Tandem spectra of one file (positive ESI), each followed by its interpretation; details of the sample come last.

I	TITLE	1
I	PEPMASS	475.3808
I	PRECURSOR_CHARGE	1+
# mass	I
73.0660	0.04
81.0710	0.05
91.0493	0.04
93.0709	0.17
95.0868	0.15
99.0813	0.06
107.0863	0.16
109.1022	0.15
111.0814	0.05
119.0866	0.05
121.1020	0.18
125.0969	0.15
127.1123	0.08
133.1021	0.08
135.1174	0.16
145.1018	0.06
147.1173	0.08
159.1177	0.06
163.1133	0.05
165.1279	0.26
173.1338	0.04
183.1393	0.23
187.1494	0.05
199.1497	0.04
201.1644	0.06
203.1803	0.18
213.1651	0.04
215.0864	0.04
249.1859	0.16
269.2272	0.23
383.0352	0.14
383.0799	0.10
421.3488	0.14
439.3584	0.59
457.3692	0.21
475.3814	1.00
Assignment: Best ion formula, uncertain: C30H51O4+. Retention 5.4 min.
Peak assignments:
- 475.3814 C30H51O4+ (precursor)
- 457.3692 C30H49O3+ (H2O lost)
- 439.3584 C30H47O2+ (2 H2O lost)
- 421.3488 C30H45O+ (3 H2O lost)
- 269.2272 C20H29+
- 249.1859 C16H25O2+
- 213.1651 C16H21+
- 203.1803 C15H23+
- 201.1644 C15H21+
- 199.1497 C15H19+
- 187.1494 C14H19+
- 183.1393 C11H19O2+
- 173.1338 C13H17+
- 165.1279 C11H17O+
- 163.1133 C11H15O+
- 159.1177 C12H15+
- 147.1173 C11H15+
- 145.1018 C11H13+
- 135.1174 C10H15+
- 133.1021 C10H13+
- 127.1123 C8H15O+
- 125.0969 C8H13O+
- 121.1020 C9H13+
- 119.0866 C9H11+
- 111.0814 C7H11O+
- 109.1022 C8H13+
- 107.0863 C8H11+
- 99.0813 C6H11O+
- 95.0868 C7H11+
- 93.0709 C7H9+
- 81.0710 C6H9+
- 73.0660 C4H9O+

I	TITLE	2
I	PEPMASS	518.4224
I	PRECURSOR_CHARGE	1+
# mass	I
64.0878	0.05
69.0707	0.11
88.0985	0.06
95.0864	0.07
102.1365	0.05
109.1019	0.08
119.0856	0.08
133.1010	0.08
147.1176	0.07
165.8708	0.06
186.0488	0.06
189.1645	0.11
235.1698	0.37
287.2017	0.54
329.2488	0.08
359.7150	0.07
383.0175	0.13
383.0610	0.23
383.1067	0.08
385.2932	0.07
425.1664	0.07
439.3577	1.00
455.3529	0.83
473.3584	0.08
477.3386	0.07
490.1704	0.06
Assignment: Best ion formula, uncertain: C32H56NO4+. A better scan would help confirm this. Retention 5.5 min.
Peak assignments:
- 455.3529 C30H47O3+ (C2H9NO lost)
- 439.3577 C30H47O2+ (C2H9NO2 lost)
- 329.2488 C22H33O2+
- 287.2017 C19H27O2+
- 235.1698 C15H23O2+
- 189.1645 C14H21+
- 147.1176 C11H15+
- 133.1010 C10H13+
- 119.0856 C9H11+
- 109.1019 C8H13+
- 95.0864 C7H11+
- 69.0707 C5H9+

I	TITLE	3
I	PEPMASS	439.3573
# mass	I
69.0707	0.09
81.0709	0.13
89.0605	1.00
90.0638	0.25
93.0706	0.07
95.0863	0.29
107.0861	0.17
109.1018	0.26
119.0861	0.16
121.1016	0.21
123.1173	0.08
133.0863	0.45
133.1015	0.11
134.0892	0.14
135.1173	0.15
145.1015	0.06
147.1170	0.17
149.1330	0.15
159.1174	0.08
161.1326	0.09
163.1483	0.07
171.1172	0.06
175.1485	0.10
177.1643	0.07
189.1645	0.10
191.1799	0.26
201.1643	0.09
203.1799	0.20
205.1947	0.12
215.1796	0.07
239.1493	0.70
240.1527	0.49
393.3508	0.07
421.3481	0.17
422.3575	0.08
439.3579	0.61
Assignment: Likely formula C30H48O3 ([M+H-H2O]+, ion C30H47O2+). Likely class: Prenol lipids. A better scan would help confirm this. Retention 5.8 min.
Peak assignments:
- 439.3579 C30H47O2+ (precursor)
- 421.3481 C30H45O+ (H2O lost)
- 240.1527 C17H20O+•
- 215.1796 C16H23+
- 203.1799 C15H23+
- 201.1643 C15H21+
- 191.1799 C14H23+
- 189.1645 C14H21+
- 177.1643 C13H21+
- 175.1485 C13H19+
- 171.1172 C13H15+
- 163.1483 C12H19+
- 161.1326 C12H17+
- 159.1174 C12H15+
- 149.1330 C11H17+
- 147.1170 C11H15+
- 145.1015 C11H13+
- 135.1173 C10H15+
- 133.1015 C10H13+
- 123.1173 C9H15+
- 121.1016 C9H13+
- 119.0861 C9H11+
- 109.1018 C8H13+
- 107.0861 C8H11+
- 95.0863 C7H11+
- 93.0706 C7H9+
- 81.0709 C6H9+
- 69.0707 C5H9+
Structure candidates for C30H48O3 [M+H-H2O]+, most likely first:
- Ursolic acid, CC1CCC2(C(=O)O)CCC3(C)C(=CCC4C5(C)CCC(O)C(C)(C)C5CCC43C)C2C1C, p=27%
- Oleanolic acid, CC1(C)CCC2(C(=O)O)CCC3(C)C(=CCC4C5(C)CCC(O)C(C)(C)C5CCC43C)C2C1, p=10%
- Betulinic Acid, C=C(C)C1CCC2(C(=O)O)CCC3(C)C(CCC4C5(C)CCC(O)C(C)(C)C5CCC43C)C12, p=9%
- Katonic acid, CC1(C(=O)O)CCC2(C)CCC3(C)C(=CCC4C5(C)CCC(O)C(C)(C)C5CCC43C)C2C1, p=8%
- Ursolic acid (Malol), CC1CC(C(=O)O)C2CCC3(C)C(=CCC4C5(C)CCC(O)C(C)(C)C5CCC43C)C2C1C, p=7%
- something else, p=39%

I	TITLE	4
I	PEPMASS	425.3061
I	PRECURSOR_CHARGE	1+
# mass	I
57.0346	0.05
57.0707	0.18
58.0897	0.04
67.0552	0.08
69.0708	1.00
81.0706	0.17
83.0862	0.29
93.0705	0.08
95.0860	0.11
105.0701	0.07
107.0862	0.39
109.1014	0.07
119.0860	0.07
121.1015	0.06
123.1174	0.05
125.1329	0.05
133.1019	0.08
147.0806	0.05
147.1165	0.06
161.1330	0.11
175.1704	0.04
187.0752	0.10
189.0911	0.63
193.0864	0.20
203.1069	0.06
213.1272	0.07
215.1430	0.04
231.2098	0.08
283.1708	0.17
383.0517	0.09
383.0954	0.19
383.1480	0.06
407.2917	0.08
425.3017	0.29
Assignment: Best ion formula, uncertain: C28H41O3+. A better scan would help confirm this. Retention 6.2 min.
Peak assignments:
- 425.3017 C28H41O3+ (precursor)
- 283.1708 C19H23O2+
- 215.1430 C15H19O+
- 203.1069 C13H15O2+
- 193.0864 C11H13O3+
- 189.0911 C12H13O2+
- 187.0752 C12H11O2+
- 175.1704 C10H23O2+
- 161.1330 C12H17+
- 147.1165 C11H15+
- 147.0806 C10H11O+
- 133.1019 C10H13+
- 125.1329 C9H17+
- 123.1174 C9H15+
- 121.1015 C9H13+
- 119.0860 C9H11+
- 109.1014 C8H13+
- 107.0862 C8H11+
- 105.0701 C8H9+
- 95.0860 C7H11+
- 93.0705 C7H9+
- 83.0862 C6H11+
- 81.0706 C6H9+
- 69.0708 C5H9+
- 67.0552 C5H7+
- 57.0707 C4H9+
- 57.0346 C3H5O+

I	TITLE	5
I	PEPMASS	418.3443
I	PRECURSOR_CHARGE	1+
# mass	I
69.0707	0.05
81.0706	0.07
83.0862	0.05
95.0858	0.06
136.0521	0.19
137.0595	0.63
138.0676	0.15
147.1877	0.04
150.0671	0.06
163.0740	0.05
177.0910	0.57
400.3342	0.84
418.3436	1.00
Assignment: Neutral losses: H2O to 400.3342. Tentative formulas, best first: C25H44N3O2+ 0.75. Top candidate: [M+H]+ of C25H43N3O2. If C25H44N3O2+: assigned ions: 400.3342 C25H42N3O+, 177.0910 C11H13O2+, 150.0671 C7H8N3O+, 138.0676 C6H8N3O+, 137.0595 C8H9O2+, 95.0858 C7H11+, 83.0862 C6H11+, 81.0706 C6H9+, 69.0707 C5H9+. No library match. Retention 6.5 min.

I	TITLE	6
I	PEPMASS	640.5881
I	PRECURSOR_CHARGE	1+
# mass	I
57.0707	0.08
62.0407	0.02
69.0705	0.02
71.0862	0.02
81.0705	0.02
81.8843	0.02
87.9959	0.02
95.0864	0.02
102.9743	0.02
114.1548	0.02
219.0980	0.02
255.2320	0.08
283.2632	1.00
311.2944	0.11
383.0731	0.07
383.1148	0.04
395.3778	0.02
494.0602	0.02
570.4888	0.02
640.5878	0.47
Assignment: Best ion formula, uncertain: C39H78NO5+. Retention 6.7 min.
Peak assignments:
- 640.5878 C39H78NO5+ (precursor)
- 311.2944 C20H39O2+
- 283.2632 C18H35O2+
- 255.2320 C16H31O2+
- 57.0707 C4H9+

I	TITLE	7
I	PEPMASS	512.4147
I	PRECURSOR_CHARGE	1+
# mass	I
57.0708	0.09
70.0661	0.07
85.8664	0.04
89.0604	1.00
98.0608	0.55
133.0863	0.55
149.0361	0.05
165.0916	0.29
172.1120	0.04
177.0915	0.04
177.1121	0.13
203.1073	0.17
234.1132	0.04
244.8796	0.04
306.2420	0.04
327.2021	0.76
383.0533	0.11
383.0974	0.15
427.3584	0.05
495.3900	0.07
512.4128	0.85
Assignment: Formula: undetermined. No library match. Retention 7.3 min.

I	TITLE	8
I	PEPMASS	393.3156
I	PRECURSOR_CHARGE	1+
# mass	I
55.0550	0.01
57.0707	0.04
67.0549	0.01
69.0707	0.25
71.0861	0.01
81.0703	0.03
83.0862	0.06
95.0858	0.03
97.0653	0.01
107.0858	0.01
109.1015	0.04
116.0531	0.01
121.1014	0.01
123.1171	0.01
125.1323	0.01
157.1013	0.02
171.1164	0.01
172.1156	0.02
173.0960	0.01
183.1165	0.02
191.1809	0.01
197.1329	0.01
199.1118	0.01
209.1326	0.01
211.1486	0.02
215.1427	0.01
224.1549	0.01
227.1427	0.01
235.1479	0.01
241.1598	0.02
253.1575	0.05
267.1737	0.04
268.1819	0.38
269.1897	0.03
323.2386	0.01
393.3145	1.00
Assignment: Ion formula C28H41O+; adduct and structure open. Retention 7.6 min.

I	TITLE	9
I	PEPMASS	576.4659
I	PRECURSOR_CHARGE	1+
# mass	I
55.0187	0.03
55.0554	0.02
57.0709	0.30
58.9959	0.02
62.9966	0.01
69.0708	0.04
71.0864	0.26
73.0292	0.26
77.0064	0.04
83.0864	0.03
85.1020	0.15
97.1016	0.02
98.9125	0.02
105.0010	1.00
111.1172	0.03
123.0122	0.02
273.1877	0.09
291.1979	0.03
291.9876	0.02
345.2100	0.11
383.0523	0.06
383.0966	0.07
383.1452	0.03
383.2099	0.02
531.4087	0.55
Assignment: Likely formula C32H62O5S ([M+NH4]+, ion C32H66NO5S+). Likely class: Carboxylic acids and derivatives. Retention 7.7 min.
Peak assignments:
- 531.4087 C30H59O5S+ (C2H7N lost)
- 105.0010 C3H5O2S+
- 85.1020 C6H13+
- 73.0292 C3H5O2+
- 71.0864 C5H11+
- 57.0709 C4H9+
Structure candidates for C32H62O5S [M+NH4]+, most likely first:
- CCCCCCCCCCCCCCOC(=O)CCS(=O)CCC(=O)OCCCCCCCCCCCC (in silico), p=20%
- something else, p=80%

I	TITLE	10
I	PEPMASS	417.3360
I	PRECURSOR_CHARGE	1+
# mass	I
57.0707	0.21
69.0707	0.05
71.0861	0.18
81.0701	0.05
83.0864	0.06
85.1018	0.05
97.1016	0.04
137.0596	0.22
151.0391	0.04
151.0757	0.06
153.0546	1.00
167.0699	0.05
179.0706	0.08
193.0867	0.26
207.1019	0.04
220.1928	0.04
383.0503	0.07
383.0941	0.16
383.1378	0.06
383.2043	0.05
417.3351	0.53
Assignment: Tentative formulas, best first: C27H45O3+ 0.79. If C27H45O3+: fragment formulas: 207.1019 C12H15O3+, 193.0867 C11H13O3+, 179.0706 C10H11O3+, 153.0546 C8H9O3+, 151.0757 C9H11O2+, 151.0391 C8H7O3+, 137.0596 C8H9O2+, 97.1016 C7H13+, 85.1018 C6H13+, 83.0864 C6H11+, 81.0701 C6H9+, 71.0861 C5H11+, 69.0707 C5H9+, 57.0707 C4H9+. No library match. Retention 7.7 min.

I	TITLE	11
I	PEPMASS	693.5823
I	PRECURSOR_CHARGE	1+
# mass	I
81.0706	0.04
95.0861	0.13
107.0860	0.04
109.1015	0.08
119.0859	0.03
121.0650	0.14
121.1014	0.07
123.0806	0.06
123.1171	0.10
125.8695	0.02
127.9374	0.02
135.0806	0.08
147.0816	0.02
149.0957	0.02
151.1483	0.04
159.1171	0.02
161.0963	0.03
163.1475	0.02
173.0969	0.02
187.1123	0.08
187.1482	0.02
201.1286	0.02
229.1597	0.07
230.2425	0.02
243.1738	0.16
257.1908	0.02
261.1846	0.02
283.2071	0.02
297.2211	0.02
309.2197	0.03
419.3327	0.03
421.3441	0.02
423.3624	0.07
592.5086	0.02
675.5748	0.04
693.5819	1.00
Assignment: Best ion formula, uncertain: C46H77O4+. Retention 7.8 min.
Peak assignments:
- 693.5819 C46H77O4+ (precursor)
- 675.5748 C46H75O3+ (H2O lost)
- 423.3624 C30H47O+
- 419.3327 C30H43O+
- 283.2071 C20H27O+
- 257.1908 C18H25O+
- 229.1597 C16H21O+
- 201.1286 C14H17O+
- 187.1482 C14H19+
- 187.1123 C13H15O+
- 173.0969 C12H13O+
- 161.0963 C11H13O+
- 159.1171 C12H15+
- 151.1483 C11H19+
- 149.0957 C10H13O+
- 147.0816 C10H11O+
- 135.0806 C9H11O+
- 123.1171 C9H15+
- 123.0806 C8H11O+
- 121.1014 C9H13+
- 121.0650 C8H9O+
- 119.0859 C9H11+
- 109.1015 C8H13+
- 107.0860 C8H11+
- 95.0861 C7H11+
- 81.0706 C6H9+

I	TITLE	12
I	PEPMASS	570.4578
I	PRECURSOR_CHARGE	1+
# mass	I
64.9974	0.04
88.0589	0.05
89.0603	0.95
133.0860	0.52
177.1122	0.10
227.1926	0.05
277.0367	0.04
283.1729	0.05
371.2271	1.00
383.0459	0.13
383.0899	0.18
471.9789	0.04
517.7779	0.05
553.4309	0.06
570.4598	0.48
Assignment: Likely formula C29H60O9 ([M+NH4]+, ion C29H64NO9+). Likely class: Organooxygen compounds. A better scan would help confirm this. Retention 8.0 min.
Peak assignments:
- 570.4598 C29H64NO9+ (precursor)
- 553.4309 C29H61O9+ (NH3 lost)
- 177.1122 C8H17O4+
- 133.0860 C6H13O3+
- 89.0603 C4H9O2+
Structure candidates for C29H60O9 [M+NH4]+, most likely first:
- CCCCCCCCCCCC(C)OCCOCCOCCOCCOCCOCCOCCOCCO, p=23%
- CCCCCCCCCCCCCOCCOCCOCCOCCOCCOCCOCCOCCO, p=13%
- CCCCCCCCCCC(CC)OCCOCCOCCOCCOCCOCCOCCOCCO (in silico), p=3%
- CCCCCCC(CCCCCC)OCCOCCOCCOCCOCCOCCOCCOCCO (in silico), p=3%
- something else, p=58%

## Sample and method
Species: Bagassa guianensis
Instrument: Q Exactive
Study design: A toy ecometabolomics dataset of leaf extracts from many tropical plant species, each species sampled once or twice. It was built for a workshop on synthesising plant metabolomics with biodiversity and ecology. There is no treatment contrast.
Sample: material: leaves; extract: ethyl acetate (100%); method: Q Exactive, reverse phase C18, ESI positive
Study: sdiv ecometabolomics toydataset
